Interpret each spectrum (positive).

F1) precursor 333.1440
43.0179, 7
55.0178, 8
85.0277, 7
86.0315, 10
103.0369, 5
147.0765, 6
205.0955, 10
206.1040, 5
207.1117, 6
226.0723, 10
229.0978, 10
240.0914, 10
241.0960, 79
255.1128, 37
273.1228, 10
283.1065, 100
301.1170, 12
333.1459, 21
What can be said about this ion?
Ion C17H21N2O5+, likely [M+H]+ of C17H20N2O5; structure open. Estimated probability 0.90.
Peak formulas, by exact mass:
333.1459 C17H21N2O5+ (precursor)
301.1170 C16H17N2O4+
283.1065 C16H15N2O3+
273.1228 C15H17N2O3+
255.1128 C15H15N2O2+
241.0960 C14H13N2O2+
207.1117 C11H15N2O2+
147.0765 C5H11N2O3+
85.0277 C4H5O2+
55.0178 C3H3O+
43.0179 C2H3O+

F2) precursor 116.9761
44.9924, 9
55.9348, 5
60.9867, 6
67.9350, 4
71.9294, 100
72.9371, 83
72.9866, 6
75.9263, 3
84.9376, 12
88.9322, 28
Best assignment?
Reads as inorganic or metal-containing ion. Estimated probability 0.80.

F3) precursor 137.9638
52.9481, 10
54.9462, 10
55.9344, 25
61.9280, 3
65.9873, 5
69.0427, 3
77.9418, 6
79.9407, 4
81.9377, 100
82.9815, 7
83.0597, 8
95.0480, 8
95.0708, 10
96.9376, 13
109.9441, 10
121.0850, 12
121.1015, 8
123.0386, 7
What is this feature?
Reads as inorganic or metal-containing ion. Estimated probability 0.80.

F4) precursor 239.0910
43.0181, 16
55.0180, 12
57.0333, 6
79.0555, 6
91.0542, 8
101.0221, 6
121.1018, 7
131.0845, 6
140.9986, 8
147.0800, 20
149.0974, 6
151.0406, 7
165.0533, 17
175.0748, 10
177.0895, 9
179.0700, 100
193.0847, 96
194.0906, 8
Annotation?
Ion C12H15O5+, likely [M+H]+ of C12H14O5; structure open. Estimated probability 0.78.
Peak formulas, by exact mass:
193.0847 C11H13O3+
179.0700 C10H11O3+
175.0748 C11H11O2+
165.0533 C9H9O3+
147.0800 C10H11O+
131.0845 C10H11+
121.1018 C9H13+
101.0221 C4H5O3+
91.0542 C7H7+
57.0333 C3H5O+
55.0180 C3H3O+
43.0181 C2H3O+
Structure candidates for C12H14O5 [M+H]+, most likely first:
3-carboxy-4-methyl-5-propylene-2-furanpropanoic acid, CC=Cc1oc(CCC(=O)O)c(C(=O)O)c1C 0.40
3,4-dimethyl-5-carboxyethyl-2-furanacrylic acid, Cc1c(C=CC(=O)O)oc(CCC(=O)O)c1C 0.05
none of these 0.55

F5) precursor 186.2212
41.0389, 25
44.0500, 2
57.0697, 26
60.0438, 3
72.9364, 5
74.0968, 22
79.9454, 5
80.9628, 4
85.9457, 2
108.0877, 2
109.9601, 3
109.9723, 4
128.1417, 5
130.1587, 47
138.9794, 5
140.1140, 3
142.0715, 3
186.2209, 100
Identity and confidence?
Ion formula probably C12H28N+. The call may need more than this one scan. Estimated probability 0.83.
Peak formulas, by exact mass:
186.2209 C12H28N+ (precursor)
130.1587 C8H20N+
74.0968 C4H12N+
57.0697 C4H9+
44.0500 C2H6N+
41.0389 C3H5+

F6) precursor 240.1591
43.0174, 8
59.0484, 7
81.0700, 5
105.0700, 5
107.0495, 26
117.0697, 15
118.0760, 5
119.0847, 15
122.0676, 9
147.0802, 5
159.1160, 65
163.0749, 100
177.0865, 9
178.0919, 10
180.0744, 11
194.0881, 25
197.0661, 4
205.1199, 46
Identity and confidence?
Tentatively 2-Hydroxyibuprofen, CC(C(=O)O)c1ccc(CC(C)(C)O)cc1 (C13H18O3, [M+NH4]+). Class: Phenylpropanoic acids. Estimated probability 0.64.
Peak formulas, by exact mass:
163.0749 C10H11O2+
159.1160 C12H15+
147.0802 C10H11O+
119.0847 C9H11+
117.0697 C9H9+
107.0495 C7H7O+
105.0700 C8H9+
81.0700 C6H9+
59.0484 C3H7O+
43.0174 C2H3O+
Structure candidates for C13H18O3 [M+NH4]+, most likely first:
2-Hydroxyibuprofen, CC(C(=O)O)c1ccc(CC(C)(C)O)cc1 0.64
3-Hydroxyibuprofen, CC(CO)Cc1ccc(C(C)C(=O)O)cc1 0.04
1-Hydroxyibuprofen, CC(C(=O)O)c1ccc(C(O)C(C)C)cc1 0.04
none of these 0.28

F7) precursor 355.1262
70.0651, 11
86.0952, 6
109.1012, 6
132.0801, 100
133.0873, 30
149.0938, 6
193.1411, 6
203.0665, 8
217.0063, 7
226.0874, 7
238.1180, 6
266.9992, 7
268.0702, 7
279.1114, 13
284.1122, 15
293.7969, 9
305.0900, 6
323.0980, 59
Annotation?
Fragments with one fitting formula: 132.0801 C9H10N+, 109.1012 C8H13+, 70.0651 C4H8N+.

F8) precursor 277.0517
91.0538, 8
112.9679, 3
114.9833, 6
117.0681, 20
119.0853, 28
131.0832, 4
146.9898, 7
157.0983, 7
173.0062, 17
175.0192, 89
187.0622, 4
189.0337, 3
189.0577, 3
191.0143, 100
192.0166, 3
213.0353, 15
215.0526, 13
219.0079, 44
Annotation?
Losses from the precursor: CH2O2 + H2O to 213.0353. Fragments with one fitting formula: 119.0853 C9H11+, 91.0538 C7H7+.

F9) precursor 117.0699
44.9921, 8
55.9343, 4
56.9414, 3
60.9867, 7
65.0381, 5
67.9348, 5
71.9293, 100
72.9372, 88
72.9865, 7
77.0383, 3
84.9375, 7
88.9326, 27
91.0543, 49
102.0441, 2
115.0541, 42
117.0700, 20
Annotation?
Fragments with one fitting formula: 115.0541 C9H7+, 91.0543 C7H7+, 65.0381 C5H5+. Possible markers: 91.0543 (benzyl or tropylium).

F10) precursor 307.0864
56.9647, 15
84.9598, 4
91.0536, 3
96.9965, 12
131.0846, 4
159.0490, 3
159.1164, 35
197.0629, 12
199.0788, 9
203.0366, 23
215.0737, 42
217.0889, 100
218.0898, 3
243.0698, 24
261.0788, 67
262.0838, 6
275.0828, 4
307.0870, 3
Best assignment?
Losses from the precursor: CH2O2 + H2O to 243.0698.

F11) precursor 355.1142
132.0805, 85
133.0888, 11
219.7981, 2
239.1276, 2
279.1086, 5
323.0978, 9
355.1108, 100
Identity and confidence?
Fragments with one fitting formula: 132.0805 C9H10N+. Candidate ion formulas, none certain: C15H19N2O8+ 0.30.

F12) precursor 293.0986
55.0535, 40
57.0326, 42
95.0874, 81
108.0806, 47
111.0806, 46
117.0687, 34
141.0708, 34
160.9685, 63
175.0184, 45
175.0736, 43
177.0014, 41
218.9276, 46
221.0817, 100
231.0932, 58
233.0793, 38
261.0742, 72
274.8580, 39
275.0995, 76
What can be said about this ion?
Fragments with one fitting formula: 111.0806 C7H11O+, 55.0535 C4H7+.

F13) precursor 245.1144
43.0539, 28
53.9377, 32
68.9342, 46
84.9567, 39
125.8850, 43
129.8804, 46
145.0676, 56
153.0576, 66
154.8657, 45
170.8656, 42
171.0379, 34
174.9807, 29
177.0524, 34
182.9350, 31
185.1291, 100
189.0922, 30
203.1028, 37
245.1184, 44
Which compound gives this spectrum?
Ion formula probably C13H18NaO3+. Much of the strong signal is not assigned to this ion.

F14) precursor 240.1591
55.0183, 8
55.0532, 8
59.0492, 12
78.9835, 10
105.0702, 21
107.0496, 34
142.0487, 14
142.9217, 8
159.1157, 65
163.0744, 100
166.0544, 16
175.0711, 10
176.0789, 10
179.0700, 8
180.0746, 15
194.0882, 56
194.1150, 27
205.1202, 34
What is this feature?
Ion formula probably C13H22NO3+. Estimated probability 0.84.
Peak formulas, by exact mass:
163.0744 C10H11O2+
159.1157 C12H15+
142.0487 C6H8NO3+
107.0496 C7H7O+
105.0702 C8H9+
59.0492 C3H7O+
55.0532 C4H7+
55.0183 C3H3O+
Structure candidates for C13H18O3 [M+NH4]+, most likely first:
3-Hydroxyibuprofen, CC(CO)Cc1ccc(C(C)C(=O)O)cc1 0.07
2-Hydroxyibuprofen, CC(C(=O)O)c1ccc(CC(C)(C)O)cc1 0.04
4-(4-propan-2-yloxyphenyl)butanoic acid, CC(C)Oc1ccc(CCCC(=O)O)cc1 0.03
none of these 0.86

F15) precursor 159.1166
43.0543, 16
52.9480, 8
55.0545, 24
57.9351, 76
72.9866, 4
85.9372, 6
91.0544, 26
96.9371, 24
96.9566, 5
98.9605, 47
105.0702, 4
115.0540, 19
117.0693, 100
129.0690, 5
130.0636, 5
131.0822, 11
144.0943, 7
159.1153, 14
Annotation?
Ion formula probably C12H15+. The call may need more than this one scan. Estimated probability 0.83.
Peak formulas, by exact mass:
159.1153 C12H15+ (precursor)
129.0690 C10H9+
117.0693 C9H9+
115.0540 C9H7+
105.0702 C8H9+
91.0544 C7H7+
55.0545 C4H7+
43.0543 C3H7+

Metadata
Sample origin: Homo sapiens
Mass spectrometer: 6545 Q-TOF LC/MS
Title: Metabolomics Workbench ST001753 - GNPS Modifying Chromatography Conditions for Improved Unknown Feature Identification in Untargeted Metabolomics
